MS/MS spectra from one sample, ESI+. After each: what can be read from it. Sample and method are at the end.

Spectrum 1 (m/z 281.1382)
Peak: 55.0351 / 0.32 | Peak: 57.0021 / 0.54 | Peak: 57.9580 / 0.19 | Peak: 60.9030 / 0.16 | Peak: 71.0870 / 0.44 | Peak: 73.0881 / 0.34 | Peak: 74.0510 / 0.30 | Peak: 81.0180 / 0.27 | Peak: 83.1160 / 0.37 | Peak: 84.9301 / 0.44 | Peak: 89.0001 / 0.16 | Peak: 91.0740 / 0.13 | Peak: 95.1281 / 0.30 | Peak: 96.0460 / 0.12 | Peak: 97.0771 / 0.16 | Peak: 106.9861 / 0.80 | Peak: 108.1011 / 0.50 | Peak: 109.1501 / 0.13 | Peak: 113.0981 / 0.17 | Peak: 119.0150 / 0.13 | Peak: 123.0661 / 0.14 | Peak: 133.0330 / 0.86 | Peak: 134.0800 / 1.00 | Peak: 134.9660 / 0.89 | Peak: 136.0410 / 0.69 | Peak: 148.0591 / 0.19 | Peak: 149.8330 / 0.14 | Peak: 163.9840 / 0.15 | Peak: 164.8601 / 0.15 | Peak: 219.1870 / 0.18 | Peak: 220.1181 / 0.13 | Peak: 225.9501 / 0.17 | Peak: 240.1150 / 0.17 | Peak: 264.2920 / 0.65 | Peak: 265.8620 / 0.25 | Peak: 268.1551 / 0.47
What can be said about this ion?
Ion formula C15H21O5+; adduct and structure open. A better scan would help confirm this. Much of the strong signal is not assigned to this ion. tR 772 s.

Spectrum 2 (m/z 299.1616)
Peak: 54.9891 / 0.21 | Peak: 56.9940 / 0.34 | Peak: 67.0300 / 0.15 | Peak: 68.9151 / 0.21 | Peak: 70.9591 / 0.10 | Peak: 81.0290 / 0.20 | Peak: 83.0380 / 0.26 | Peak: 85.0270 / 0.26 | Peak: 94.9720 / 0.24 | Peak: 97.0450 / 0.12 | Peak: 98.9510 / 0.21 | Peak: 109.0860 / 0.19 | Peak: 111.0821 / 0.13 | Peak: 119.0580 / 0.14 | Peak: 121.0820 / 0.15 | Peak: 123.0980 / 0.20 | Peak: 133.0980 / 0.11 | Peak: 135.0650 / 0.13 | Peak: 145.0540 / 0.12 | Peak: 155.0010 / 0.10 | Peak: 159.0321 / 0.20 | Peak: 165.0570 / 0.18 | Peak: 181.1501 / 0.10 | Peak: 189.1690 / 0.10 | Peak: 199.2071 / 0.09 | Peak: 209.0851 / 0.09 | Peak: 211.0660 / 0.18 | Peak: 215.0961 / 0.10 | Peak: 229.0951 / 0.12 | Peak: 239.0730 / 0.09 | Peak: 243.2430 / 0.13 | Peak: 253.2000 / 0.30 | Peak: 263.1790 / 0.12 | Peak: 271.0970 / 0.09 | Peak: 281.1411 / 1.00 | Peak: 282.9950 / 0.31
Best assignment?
Ion formula probably C17H24NaO3+. This ion alone may not settle the call. tR 772 s.

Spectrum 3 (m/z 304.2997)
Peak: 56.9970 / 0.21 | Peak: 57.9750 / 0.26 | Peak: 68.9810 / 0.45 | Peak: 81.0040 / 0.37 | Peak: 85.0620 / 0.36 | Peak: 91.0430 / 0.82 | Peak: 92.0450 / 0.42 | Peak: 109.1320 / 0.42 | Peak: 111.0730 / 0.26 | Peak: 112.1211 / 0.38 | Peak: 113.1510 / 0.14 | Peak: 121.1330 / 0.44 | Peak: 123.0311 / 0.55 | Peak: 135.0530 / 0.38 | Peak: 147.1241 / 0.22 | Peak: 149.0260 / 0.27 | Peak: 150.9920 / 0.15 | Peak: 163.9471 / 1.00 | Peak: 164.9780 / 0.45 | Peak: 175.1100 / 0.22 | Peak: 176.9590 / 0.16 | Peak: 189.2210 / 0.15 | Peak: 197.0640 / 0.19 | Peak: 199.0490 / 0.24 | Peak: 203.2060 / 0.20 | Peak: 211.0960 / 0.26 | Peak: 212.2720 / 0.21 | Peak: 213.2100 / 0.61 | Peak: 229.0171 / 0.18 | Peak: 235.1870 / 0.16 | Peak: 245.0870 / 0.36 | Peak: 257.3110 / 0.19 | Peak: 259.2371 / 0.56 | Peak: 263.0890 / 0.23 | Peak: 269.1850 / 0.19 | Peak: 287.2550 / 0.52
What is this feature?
Unknown. tR 773 s.

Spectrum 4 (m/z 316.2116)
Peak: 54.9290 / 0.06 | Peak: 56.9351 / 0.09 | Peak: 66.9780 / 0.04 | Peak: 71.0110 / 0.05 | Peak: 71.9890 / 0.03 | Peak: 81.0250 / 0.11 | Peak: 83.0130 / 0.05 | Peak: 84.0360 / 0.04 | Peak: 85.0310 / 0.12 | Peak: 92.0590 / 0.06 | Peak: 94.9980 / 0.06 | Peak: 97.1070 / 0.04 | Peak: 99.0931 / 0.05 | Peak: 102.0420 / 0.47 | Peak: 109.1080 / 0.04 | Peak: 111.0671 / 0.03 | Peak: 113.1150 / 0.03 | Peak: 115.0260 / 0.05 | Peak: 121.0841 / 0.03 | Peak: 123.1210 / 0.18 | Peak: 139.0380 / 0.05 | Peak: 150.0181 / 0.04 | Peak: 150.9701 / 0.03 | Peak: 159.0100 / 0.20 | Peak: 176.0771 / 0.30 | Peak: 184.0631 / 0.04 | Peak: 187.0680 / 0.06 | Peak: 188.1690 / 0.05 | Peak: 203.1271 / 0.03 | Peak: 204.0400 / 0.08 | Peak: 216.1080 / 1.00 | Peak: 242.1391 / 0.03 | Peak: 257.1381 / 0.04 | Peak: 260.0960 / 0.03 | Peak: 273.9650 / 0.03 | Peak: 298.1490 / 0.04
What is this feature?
Ion formula probably C16H30NO5+. A better scan would help confirm this. Much of the strong signal is not assigned to this ion. tR 772 s.

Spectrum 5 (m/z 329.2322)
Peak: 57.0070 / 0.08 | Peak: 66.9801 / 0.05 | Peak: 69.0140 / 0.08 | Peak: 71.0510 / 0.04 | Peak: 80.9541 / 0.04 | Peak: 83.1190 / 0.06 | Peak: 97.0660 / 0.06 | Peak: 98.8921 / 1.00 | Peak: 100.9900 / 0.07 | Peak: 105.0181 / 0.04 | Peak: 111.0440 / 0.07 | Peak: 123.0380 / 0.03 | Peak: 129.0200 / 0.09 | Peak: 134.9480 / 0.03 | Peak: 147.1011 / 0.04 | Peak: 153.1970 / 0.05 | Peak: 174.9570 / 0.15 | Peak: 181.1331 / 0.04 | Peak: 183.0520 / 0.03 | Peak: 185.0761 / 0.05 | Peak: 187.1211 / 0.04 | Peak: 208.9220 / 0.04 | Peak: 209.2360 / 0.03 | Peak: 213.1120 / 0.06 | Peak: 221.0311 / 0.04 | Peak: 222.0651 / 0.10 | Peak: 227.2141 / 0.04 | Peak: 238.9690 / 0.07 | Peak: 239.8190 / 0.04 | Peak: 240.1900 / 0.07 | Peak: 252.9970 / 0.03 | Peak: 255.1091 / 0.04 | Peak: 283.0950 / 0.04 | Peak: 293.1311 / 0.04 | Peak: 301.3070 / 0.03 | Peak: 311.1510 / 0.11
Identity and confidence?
Ion formula probably C18H33O5+. Much of the strong signal is not assigned to this ion. tR 770 s.

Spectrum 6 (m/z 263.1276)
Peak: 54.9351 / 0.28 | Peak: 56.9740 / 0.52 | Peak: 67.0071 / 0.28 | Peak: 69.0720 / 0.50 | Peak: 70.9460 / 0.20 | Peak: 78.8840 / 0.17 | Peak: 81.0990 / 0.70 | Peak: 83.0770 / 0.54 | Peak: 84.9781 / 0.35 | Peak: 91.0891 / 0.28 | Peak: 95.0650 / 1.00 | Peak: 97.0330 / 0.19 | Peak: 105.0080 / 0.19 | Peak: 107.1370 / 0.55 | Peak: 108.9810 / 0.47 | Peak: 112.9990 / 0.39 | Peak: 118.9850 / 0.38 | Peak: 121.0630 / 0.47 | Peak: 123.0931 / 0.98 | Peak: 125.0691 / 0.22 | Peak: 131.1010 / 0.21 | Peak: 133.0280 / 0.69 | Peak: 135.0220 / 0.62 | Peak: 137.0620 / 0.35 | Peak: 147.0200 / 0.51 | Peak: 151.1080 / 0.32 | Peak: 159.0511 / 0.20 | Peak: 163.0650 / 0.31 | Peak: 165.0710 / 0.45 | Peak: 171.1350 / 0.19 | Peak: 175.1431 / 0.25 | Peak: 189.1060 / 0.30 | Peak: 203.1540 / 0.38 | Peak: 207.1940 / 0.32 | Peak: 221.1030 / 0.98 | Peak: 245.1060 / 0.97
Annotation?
Ion formula probably C15H19O4+. Much of the strong signal is not assigned to this ion. tR 773 s.

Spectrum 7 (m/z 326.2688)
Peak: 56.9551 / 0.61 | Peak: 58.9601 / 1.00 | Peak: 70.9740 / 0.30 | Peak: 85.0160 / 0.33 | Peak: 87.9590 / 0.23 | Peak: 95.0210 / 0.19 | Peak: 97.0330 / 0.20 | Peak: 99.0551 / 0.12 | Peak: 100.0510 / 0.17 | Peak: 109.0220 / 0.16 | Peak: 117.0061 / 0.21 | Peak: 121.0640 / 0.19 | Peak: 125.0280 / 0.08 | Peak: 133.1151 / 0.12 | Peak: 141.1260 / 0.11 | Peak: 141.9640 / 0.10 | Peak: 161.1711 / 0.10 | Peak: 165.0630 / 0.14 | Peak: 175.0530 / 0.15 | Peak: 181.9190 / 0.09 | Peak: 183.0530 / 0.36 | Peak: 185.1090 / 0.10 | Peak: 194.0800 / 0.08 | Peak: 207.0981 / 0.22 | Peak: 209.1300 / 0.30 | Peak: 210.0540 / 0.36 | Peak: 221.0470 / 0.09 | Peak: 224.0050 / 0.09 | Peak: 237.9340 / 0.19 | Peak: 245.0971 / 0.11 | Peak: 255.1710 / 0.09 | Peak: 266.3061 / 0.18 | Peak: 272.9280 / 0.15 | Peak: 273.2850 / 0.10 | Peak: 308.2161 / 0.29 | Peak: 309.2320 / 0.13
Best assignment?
Ion formula probably C19H36NO3+. Much of the strong signal is not assigned to this ion. tR 773 s.

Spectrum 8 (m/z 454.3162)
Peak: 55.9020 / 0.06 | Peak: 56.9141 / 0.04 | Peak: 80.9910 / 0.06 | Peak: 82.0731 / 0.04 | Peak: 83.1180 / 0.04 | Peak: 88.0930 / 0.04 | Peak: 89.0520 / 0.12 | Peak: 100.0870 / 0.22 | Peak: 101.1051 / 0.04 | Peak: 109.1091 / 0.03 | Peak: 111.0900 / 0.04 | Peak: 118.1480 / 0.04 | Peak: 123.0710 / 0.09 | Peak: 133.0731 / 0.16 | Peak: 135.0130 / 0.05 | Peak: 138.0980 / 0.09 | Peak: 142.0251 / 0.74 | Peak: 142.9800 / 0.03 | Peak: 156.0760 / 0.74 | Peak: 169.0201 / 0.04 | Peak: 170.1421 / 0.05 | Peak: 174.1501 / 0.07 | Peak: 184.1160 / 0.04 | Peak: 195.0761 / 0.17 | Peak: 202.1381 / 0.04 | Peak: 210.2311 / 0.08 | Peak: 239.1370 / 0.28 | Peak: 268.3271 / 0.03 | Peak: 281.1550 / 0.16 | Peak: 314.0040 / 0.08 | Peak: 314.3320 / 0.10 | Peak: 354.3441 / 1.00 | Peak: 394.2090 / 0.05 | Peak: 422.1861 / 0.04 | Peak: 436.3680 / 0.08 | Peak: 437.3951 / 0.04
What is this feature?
Not annotated. tR 772 s.

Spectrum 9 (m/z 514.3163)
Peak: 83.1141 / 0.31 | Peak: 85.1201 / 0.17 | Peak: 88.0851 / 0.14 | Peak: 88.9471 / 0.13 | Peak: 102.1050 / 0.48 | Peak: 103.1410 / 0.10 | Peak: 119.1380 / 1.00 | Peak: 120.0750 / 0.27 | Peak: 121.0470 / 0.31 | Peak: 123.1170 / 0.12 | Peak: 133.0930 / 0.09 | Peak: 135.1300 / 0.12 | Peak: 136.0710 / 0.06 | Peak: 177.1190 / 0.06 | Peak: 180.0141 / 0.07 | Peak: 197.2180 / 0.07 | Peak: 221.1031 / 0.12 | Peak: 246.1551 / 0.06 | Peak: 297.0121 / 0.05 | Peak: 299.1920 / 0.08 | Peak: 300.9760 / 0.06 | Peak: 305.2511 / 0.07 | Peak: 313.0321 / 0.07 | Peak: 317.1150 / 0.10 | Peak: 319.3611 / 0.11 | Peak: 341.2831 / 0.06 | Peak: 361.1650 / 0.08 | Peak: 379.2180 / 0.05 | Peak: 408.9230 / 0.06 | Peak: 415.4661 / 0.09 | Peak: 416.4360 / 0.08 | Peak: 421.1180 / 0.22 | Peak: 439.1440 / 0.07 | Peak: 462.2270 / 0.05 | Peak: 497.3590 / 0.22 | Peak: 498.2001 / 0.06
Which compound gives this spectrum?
Ion formula probably C30H44NO6+. Much of the strong signal is not assigned to this ion. tR 771 s.

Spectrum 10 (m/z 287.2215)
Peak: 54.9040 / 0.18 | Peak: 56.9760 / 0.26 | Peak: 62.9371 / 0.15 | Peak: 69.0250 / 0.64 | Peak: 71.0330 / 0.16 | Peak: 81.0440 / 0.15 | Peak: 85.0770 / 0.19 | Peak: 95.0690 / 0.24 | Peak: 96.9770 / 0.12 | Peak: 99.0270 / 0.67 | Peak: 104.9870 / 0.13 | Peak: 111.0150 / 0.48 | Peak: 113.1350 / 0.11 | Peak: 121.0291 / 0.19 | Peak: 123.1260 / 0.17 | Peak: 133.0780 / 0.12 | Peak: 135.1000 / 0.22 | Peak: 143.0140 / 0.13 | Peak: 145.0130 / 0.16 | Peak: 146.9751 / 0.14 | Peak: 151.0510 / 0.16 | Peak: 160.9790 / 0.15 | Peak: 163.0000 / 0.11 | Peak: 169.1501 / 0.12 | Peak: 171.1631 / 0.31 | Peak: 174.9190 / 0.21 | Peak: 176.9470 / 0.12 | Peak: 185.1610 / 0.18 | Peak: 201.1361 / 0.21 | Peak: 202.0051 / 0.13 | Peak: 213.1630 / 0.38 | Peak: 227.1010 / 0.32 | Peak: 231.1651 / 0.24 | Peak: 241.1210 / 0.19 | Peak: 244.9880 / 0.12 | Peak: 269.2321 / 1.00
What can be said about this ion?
Ion formula probably C16H31O4+. Much of the strong signal is not assigned to this ion. tR 772 s.

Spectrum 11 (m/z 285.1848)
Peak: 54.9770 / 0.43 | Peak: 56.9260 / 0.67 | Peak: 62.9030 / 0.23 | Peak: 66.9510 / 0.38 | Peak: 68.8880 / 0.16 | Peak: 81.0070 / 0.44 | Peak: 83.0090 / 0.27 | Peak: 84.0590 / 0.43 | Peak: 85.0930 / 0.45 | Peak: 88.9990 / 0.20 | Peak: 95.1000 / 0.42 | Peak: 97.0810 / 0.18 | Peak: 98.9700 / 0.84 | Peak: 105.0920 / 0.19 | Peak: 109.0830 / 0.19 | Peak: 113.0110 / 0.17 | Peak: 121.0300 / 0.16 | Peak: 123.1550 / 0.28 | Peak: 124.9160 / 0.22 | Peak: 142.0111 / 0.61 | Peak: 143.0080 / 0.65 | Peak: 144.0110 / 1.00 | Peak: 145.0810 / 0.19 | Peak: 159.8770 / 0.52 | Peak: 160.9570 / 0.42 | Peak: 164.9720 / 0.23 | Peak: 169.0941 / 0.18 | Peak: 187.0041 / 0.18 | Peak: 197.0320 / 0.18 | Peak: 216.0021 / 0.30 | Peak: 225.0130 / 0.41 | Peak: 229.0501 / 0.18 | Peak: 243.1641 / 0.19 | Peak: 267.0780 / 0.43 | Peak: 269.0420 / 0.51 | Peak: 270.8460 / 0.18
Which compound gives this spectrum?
No confident match or formula. tR 770 s.

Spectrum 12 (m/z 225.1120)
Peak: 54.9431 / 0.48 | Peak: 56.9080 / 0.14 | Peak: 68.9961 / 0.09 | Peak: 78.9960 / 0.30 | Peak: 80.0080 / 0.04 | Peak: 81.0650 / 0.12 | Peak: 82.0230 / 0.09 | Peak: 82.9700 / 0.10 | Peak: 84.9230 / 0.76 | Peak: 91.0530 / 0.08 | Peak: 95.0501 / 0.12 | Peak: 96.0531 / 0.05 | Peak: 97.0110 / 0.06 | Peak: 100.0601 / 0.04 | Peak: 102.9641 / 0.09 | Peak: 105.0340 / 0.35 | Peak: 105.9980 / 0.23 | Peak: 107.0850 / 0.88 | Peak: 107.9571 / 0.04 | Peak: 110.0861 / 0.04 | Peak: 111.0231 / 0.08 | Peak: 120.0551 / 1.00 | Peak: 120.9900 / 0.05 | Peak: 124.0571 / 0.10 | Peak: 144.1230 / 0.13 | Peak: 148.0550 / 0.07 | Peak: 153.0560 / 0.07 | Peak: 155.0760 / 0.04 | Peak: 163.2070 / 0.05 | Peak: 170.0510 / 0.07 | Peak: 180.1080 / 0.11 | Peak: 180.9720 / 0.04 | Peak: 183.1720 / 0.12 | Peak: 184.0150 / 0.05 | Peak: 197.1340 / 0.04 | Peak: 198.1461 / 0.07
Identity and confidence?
Ion formula probably C12H17O4+. Much of the strong signal is not assigned to this ion. tR 771 s.

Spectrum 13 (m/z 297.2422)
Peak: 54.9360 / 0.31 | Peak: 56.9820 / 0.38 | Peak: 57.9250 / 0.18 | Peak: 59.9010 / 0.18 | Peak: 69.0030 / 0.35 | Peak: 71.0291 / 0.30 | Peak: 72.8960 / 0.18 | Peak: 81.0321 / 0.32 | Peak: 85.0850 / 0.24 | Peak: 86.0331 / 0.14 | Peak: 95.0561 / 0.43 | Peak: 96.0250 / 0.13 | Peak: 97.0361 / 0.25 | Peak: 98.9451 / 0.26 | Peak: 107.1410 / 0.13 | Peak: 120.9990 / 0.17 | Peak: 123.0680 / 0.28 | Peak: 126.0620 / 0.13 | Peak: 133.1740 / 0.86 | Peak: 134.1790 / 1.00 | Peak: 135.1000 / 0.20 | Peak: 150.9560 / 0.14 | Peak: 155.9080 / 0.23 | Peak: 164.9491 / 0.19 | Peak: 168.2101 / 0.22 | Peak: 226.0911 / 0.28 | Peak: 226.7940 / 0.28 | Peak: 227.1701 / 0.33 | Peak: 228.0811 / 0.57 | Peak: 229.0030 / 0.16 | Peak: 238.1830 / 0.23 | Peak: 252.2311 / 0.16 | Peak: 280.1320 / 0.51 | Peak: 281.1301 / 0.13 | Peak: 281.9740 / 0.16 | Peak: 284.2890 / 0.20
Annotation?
Not annotated. tR 773 s.

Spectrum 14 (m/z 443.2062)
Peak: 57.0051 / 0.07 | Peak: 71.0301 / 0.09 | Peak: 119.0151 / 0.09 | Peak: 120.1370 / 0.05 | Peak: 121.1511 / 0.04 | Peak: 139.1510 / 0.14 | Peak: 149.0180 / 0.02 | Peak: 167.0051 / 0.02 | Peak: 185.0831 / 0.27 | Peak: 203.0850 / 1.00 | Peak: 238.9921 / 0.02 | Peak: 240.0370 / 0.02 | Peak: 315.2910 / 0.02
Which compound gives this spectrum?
Ion formula probably C25H31O7+. This ion alone may not settle the call. Confidence 0.61. tR 771 s.
Peak formulas, by exact mass: 203.0850 = C16H11+

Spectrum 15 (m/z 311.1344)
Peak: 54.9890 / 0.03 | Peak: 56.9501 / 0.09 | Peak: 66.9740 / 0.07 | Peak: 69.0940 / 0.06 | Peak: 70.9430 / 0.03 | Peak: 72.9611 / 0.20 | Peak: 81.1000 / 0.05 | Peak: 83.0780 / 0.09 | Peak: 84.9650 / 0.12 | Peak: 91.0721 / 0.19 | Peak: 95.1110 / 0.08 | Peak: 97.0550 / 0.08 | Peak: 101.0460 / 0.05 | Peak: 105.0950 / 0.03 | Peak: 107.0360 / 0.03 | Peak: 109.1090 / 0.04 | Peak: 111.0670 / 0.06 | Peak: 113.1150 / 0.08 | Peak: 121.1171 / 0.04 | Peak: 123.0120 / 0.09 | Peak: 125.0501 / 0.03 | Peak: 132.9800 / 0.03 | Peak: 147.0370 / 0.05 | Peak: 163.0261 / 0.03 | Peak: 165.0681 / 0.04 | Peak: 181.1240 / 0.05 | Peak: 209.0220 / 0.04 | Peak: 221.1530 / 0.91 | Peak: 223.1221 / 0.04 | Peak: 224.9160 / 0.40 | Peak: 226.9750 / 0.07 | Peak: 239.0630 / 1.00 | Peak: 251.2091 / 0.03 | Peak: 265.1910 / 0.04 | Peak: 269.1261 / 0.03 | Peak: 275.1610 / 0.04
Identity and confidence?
Likely siloxane background ion. A better scan would help confirm this. Confidence 0.93. tR 772 s.

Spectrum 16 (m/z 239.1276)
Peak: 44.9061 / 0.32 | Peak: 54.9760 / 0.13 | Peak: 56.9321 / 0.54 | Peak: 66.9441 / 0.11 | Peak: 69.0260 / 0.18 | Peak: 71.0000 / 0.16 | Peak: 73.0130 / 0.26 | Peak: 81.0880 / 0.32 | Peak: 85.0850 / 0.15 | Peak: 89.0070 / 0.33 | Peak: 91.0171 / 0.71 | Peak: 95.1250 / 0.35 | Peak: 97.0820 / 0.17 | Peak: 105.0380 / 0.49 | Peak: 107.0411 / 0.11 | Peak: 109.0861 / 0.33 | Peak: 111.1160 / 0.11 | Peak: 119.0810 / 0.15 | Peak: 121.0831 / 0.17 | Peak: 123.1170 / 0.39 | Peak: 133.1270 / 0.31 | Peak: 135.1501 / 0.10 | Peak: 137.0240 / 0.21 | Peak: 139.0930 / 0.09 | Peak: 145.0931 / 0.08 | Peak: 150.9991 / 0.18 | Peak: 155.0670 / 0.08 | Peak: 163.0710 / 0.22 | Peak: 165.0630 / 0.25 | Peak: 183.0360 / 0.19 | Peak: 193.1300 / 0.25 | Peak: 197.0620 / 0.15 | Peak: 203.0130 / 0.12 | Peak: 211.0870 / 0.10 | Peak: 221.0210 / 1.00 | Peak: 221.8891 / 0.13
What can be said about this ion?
Ion formula probably C13H19O4+. Much of the strong signal is not assigned to this ion. tR 772 s.

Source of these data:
Organism: Homo sapiens
Mass spectrometer: Orbitrap Eclipse
Preparation in this study: NIST SRM 1950 plasma lipid extract, capillary nanoLC, nanoelectrospray, Orbitrap Eclipse; data-dependent MS/MS acquired in Orbitrap or linear ion trap.
Sample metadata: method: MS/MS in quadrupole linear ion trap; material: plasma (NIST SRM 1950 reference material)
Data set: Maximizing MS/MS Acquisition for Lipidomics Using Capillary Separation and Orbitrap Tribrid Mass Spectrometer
Tags: lipidomics, nanoLC, tribrid instrument
Accession: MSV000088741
